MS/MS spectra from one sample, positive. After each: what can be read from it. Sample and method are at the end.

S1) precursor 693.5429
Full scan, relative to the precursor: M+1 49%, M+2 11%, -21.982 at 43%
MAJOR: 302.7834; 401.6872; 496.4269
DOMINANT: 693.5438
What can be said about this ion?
Best ion formula, uncertain: C43H74NaO5+. Another ion of the same compound would help confirm this. Retention 900 s. Energy setting: 30.

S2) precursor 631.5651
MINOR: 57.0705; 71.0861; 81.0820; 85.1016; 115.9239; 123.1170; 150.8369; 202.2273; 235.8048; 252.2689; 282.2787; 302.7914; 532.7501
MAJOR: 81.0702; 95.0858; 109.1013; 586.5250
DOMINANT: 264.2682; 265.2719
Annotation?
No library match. No confident formula. The spectrum may be mixed. Retention 900 s. Energy setting: 30.

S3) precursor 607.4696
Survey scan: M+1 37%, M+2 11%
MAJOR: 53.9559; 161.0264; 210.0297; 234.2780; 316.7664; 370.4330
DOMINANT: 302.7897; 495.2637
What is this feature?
Best ion formula, uncertain: C35H68KO5+. Another ion of the same compound would help confirm this. Some main peaks are unassigned, so the spectrum may be mixed. Retention 906 s. Energy setting: 30.

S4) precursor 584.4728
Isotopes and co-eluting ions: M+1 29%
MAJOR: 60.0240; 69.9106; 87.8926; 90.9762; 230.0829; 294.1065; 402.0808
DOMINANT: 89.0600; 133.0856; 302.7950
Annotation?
Best ion formula, uncertain: C30H66NO9+. Retention 906 s. Energy setting: 30.

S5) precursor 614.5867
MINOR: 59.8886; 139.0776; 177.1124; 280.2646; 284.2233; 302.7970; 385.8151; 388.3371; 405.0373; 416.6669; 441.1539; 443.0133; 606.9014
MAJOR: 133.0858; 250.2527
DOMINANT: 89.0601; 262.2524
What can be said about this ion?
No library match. No confident formula. The spectrum may be mixed. Retention 897 s. Energy setting: 30.

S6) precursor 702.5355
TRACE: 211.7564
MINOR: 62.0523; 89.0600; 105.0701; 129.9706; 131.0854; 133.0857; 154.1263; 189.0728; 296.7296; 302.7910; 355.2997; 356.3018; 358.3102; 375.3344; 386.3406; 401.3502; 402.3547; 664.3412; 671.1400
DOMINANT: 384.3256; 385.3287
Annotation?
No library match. No confident formula. The spectrum may be mixed. Retention 906 s. Energy setting: 30.

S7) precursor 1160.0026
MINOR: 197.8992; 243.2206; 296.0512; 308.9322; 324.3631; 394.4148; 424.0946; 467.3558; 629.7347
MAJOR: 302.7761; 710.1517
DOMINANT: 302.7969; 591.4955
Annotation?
Best ion formula, uncertain: C70H136NaO10+. Another ion of the same compound would help confirm this. Some main peaks are unassigned, so the spectrum may be mixed. Retention 907 s. Energy setting: 30.

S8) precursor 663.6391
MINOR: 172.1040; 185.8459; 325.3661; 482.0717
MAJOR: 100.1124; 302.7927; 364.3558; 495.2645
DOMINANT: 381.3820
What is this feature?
Best ion formula, uncertain: C42H83N2O3+. Another ion of the same compound would help confirm this. The spectrum may be mixed. Retention 901 s. Energy setting: 30.

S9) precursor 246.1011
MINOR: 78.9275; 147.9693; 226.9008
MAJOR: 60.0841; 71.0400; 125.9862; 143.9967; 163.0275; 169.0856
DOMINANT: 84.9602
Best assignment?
Reads as calcium adduct ion (CaC9H20NO4+). Retention 903 s. Energy setting: 30.

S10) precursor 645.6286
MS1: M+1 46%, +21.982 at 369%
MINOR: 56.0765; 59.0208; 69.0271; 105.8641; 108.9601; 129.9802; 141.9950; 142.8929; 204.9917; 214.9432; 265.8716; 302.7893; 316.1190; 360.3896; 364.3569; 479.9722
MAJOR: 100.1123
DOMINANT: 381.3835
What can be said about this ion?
Best ion formula, uncertain: C42H81N2O2+. Retention 902 s. Energy setting: 30.

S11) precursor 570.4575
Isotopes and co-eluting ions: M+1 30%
MINOR: 158.9825; 245.1125; 257.7296
MAJOR: 177.1117 [C8H17O4+]; 409.9870
DOMINANT: 89.0601 [C4H9O2+]; 133.0858 [C6H13O3+]; 302.7856
Annotation?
Best ion formula, uncertain: C29H64NO9+. The call may need more than this one scan. Retention 907 s. Energy setting: 30.

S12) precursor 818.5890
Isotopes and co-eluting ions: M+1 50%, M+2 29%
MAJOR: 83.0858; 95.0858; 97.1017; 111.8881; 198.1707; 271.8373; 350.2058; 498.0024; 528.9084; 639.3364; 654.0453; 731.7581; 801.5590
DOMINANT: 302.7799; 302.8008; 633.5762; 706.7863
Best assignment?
Best ion formula, uncertain: C44H85NO10P+. This scan alone may not settle the call. Some main peaks are unassigned, so the spectrum may be mixed. Retention 906 s. Energy setting: 30.

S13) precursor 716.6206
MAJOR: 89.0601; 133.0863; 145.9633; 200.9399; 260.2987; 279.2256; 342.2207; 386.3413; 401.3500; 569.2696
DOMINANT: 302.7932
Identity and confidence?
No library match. No confident formula. The spectrum may be mixed. Retention 897 s. Energy setting: 30.

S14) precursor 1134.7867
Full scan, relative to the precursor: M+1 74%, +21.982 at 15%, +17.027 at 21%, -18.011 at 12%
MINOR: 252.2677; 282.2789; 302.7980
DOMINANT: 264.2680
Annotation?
Ion formula C60H112NO18+; adduct and structure open. Retention 902 s. Energy setting: 30.

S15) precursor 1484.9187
MINOR: 121.0280 [C7H5O2+]; 167.0360; 274.0905; 406.0924 [C22H16NO7+]; 591.2051; 814.4241; 939.7772; 978.0666; 1108.0665; 1324.4933
MAJOR: 126.0545 [C6H8NO2+]; 138.0548 [C7H8NO2+]; 144.0654 [C6H10NO3+]; 186.0756 [C8H12NO4+]; 712.0646; 712.1334
DOMINANT: 204.0862 [C8H14NO5+]; 264.2686 [C18H34N+]; 302.7948
Best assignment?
Best ion formula, uncertain: C73H134N3O27+. The call may need more than this one scan. Retention 904 s. Energy setting: 30.
Structure candidates for C73H133N3O27 [M+H]+, most likely first: CCCCCCCCCCCCCC=CC(O)C(COC1OC(CO)C(OC2OC(CO)C(OC3OC(CO)C(O)C(O)C3NC(C)=O)C(OC3(C(=O)O)CC(O)C(NC(=O)CO)C(C(O)C(O)CO)O3)C2O)C(O)C1O)NC(=O)CCCCCCCCCCCCCCCCCCCCCCC 0.35 | none of these 0.65

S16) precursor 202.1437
MINOR: 79.9278; 79.9307; 85.1010 [C6H13+]; 135.0807 [C9H11O+ loss of CH9NO2]; 139.0752 [C8H11O2+ loss of C2H9NO]
MAJOR: 107.0859 [C8H11+ loss of C2H9NO3]; 170.1175 [C9H16NO2+ loss of CH4O]; 185.0805
DOMINANT: 149.0961 [C10H13O+ loss of 2 H2O + NH3]; 167.1064 [C10H15O2+ loss of H2O + NH3]; 179.0061
Best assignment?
Ion formula C10H20NO3+; adduct and structure open. The spectrum may be mixed. Retention 896 s. Energy setting: 30.

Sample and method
Instrument: Thermo Q Exactive HF-X Orbitrap
Method: data-dependent MS2, positive mode
Run type: pooled QC
Run details: chromatography: Reversed phase; Thermo Accucore C30 (150 x 2.1mm,2.6um); material: Hep3B Cells
Title: Hep3B PNPLA3 wild type and PNPLA3(I148M) lipidomics
Repository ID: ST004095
